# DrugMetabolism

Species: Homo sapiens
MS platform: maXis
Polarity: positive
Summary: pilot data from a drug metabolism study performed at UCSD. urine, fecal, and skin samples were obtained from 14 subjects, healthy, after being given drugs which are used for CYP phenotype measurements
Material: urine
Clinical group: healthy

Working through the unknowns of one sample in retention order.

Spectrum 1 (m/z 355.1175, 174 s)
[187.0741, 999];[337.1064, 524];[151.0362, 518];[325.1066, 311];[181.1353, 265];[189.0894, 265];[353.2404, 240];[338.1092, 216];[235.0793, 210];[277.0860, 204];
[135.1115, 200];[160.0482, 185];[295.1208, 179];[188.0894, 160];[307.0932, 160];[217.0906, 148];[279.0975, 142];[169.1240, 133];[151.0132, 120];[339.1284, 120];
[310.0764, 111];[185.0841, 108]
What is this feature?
The ion is C20H19O6+.

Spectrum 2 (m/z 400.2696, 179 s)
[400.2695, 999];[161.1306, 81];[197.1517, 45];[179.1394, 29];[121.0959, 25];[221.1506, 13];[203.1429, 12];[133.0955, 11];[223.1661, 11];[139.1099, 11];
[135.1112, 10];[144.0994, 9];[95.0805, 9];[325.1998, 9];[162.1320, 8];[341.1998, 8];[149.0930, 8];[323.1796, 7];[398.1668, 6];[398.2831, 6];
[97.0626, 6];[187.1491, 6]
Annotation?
By mass alone: 135.1112 C5H15N2O2+, 133.0955 C5H13N2O2+.

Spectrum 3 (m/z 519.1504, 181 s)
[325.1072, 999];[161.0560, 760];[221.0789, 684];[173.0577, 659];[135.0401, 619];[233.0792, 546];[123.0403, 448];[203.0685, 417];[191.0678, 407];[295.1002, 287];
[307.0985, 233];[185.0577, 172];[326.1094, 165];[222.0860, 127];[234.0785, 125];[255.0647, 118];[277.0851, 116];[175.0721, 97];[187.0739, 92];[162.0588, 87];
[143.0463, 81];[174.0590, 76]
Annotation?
Tentatively O=C(O)C1OC(Oc2ccc(C3OCC4C(c5ccc6c(c5)OCO6)OCC34)cc2O)C(O)C(O)C1O or a related isomer (C25H26O12, [M+H]+). Likely class: Lignan glycosides.
Peak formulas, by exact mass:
- 325.1072 = C19H17O5+
- 307.0985 = C12H19O9+
- 295.1002 = C11H19O9+
- 277.0851 = C18H13O3+
- 255.0647 = C15H11O4+
- 233.0792 = C13H13O4+
- 221.0789 = C12H13O4+
- 203.0685 = C12H11O3+
- 191.0678 = C11H11O3+
- 187.0739 = C12H11O2+
- 185.0577 = C12H9O2+
- 173.0577 = C11H9O2+
Chance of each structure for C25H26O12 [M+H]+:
- O=C(O)C1OC(Oc2ccc(C3OCC4C(c5ccc6c(c5)OCO6)OCC34)cc2O)C(O)C(O)C1O 0.36
- O=C(O)C1OC(Oc2cc(C3OCC4C(c5ccc6c(c5)OCO6)OCC34)ccc2O)C(O)C(O)C1O 0.08
- other 0.56
